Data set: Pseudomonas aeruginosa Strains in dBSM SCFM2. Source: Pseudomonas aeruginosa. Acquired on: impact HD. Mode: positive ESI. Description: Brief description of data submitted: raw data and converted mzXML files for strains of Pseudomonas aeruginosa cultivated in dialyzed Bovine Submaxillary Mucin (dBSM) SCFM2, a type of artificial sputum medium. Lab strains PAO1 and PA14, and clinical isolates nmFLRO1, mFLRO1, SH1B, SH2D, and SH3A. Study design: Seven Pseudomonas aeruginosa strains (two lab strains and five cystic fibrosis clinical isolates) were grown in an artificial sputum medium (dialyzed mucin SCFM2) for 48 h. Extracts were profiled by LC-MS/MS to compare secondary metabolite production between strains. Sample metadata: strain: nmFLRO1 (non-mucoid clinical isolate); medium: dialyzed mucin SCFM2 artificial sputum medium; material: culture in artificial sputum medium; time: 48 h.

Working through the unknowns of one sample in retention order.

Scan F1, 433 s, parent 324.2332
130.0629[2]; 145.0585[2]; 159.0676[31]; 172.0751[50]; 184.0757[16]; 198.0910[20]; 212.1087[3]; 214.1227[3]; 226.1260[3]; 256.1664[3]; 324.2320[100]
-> Ranked ion formulas (unconfirmed): C22H30NO+ (75% of fragment height). The first would be C22H29NO as [M+H]+. Assuming C22H30NO+: fragment formulas: 214.1227 C14H16NO+, 198.0910 C13H12NO+, 184.0757 C12H10NO+, 172.0751 C11H10NO+.

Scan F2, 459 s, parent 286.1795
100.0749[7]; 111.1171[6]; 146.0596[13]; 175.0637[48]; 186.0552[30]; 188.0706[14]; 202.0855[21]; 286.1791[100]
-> Likely formula C18H23NO2 ([M+H]+, ion C18H24NO2+).
Candidates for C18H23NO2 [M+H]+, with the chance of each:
  30% 1-hydroxy-2-(non-1-en-1-yl)quinolin-4-one, CCCCCCCC=Cc1cc(=O)c2ccccc2n1O
  12% CCCCCCCC=Cc1[nH]c2ccccc2c(=O)c1O (in silico)
  58% other
Peak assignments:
  100.0749 C5H10NO+
  111.1171 C8H15+
  146.0596 C9H8NO+
  186.0552 C11H8NO2+
  188.0706 C11H10NO2+ loss of C7H14
  202.0855 C12H12NO2+ loss of C6H12
  286.1791 C18H24NO2+ precursor

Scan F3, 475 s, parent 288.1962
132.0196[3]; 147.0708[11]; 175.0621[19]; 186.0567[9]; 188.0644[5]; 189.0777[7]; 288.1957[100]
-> Ion formula probably C18H26NO2+. This scan alone may not settle the call.
Peak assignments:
  175.0621 C10H9NO2+•
  189.0777 C11H11NO2+•
  288.1957 C18H26NO2+ precursor

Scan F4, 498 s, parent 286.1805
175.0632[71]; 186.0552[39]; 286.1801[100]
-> Likely formula C18H23NO2 ([M+H]+, ion C18H24NO2+). Class: Quinolines and derivatives.
Candidates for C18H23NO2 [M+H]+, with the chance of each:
  16% 1-hydroxy-2-(non-1-en-1-yl)quinolin-4-one, CCCCCCCC=Cc1cc(=O)c2ccccc2n1O
  5% CCCCCCCC=Cc1[nH]c2ccccc2c(=O)c1O (in silico)
  79% other
Peak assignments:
  175.0632 C10H9NO2+•
  186.0552 C11H8NO2+
  286.1801 C18H24NO2+ precursor

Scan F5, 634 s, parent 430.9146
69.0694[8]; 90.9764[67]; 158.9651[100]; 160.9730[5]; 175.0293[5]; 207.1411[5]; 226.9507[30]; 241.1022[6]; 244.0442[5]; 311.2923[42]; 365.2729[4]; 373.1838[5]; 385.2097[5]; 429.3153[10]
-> Reads as salt cluster ion (C6H6O12Na7+).

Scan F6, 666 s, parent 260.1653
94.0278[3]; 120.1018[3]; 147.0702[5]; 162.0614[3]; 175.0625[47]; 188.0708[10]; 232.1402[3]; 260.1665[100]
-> Ranked ion formulas (unconfirmed): C16H22NO2+ (61% of fragment height).

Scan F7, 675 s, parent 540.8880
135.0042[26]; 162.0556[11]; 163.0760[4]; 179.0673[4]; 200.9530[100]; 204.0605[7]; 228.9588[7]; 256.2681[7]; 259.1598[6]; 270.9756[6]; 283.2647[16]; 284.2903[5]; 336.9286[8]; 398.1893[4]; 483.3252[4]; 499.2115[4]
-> Reads as inorganic or metal-containing ion.

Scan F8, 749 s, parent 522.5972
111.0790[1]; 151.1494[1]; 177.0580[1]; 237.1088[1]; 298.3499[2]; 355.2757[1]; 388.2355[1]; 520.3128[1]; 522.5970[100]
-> Ion formula probably C36H76N+.

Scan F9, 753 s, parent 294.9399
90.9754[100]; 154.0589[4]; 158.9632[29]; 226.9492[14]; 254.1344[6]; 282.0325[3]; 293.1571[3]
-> Reads as inorganic or metal-containing ion.

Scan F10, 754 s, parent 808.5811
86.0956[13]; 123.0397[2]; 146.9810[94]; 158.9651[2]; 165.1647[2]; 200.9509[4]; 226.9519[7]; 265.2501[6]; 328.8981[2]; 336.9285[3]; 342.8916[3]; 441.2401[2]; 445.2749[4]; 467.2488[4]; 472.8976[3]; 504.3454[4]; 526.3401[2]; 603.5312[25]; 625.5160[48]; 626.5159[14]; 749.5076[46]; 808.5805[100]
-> Composition C44H84NNaO8P+; not identified further.
Peak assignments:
  86.0956 C5H12N+
  146.9810 C2H5NaO4P+
  265.2501 C16H34NaO+
  603.5312 C37H72NaO4+
  749.5076 C41H75NaO8P+ loss of C3H9N
  808.5805 C44H84NNaO8P+ precursor
